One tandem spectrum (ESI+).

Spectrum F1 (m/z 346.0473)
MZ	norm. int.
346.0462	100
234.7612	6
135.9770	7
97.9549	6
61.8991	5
Reads as inorganic or metal-containing ion. (p = 0.65).

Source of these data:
Organism or sample type: Homo sapiens
Instrument: Thermo Q Exactive Orbitrap
Preparation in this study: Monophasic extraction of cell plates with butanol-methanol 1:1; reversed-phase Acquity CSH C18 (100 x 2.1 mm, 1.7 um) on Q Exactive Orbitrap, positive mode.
This injection: extract: butanol-methanol 1:1; genotype: THEM6 overexpression; strain: CWR22res; material: prostate cancer cells; condition: CWR22res_T6_OE
Project: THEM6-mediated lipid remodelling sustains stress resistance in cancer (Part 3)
